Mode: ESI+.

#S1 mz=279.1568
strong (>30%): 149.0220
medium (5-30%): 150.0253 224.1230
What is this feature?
Best ion formula, uncertain: C16H23O4+. Elutes at 6.3 min.
Fragment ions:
  149.0220 C8H5O3+ loss of C8H18O
Possible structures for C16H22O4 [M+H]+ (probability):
  Diisobutyl phthalate, CC(C)COC(=O)c1ccccc1C(=O)OCC(C)C: 0.27
  not listed: 0.73

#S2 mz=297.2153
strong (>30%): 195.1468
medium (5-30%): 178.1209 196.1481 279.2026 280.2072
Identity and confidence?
C16H29N2O3+; most likely C16H28N2O3 as [M+H]+. No structure assigned. Elutes at 4.1 min.
Fragment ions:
  178.1209 C11H16NO+ loss of C5H13NO2
  195.1468 C11H19N2O+ loss of C5H10O2
  279.2026 C16H27N2O2+ loss of H2O

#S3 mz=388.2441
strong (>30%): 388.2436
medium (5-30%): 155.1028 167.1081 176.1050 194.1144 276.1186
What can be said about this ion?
Best ion formula, uncertain: C21H35NNaO4+. Elutes at 6.9 min.
Fragment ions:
  155.1028 C7H16NaO2+
  176.1050 C11H14NO+
  276.1186 C13H19NNaO4+ loss of C8H16
  388.2436 C21H35NNaO4+ (precursor)

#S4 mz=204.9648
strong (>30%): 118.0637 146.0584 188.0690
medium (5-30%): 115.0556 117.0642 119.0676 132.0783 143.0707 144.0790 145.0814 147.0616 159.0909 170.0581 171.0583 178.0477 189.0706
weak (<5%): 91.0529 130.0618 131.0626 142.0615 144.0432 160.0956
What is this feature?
Unassigned. Elutes at 0.5 min.

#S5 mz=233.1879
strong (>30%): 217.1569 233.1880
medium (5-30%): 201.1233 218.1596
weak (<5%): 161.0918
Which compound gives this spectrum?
C16H25O+; most likely C16H24O as [M+H]+. No structure assigned. Elutes at 5.4 min.
Fragment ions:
  217.1569 C15H21O+ loss of CH4
  233.1880 C16H25O+ (precursor)

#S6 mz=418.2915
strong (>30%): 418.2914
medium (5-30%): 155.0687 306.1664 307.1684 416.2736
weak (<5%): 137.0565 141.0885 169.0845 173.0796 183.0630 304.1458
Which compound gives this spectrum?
Ranked ion formulas (unconfirmed): C25H40NO4+ (76% of fragment height). Elutes at 7.5 min.

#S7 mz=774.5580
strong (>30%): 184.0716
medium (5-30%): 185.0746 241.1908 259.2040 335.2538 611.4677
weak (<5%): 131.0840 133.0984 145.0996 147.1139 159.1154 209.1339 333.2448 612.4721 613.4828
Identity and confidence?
A weak lead: PC 34:2;O, C42H80NO9P, [M+H]+. Elutes at 7.1 min.
Fragment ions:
  159.1154 C12H15+
  184.0716 C5H15NO4P+
  259.2040 C18H27O+
  335.2538 C21H35O3+

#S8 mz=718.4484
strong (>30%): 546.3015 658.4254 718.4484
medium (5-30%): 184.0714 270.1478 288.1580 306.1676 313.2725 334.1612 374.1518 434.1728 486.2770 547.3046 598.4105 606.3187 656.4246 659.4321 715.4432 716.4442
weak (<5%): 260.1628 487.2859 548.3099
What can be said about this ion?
Neutral losses: C2H4O2 to 658.4254. Elutes at 7.7 min.

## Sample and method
Organism: Solanum lycopersicum
Mass spectrometer: maXis
Material: stem
Method: maXis QTOF, C18, positive mode
Title: 3D Nightshade MaXis
MassIVE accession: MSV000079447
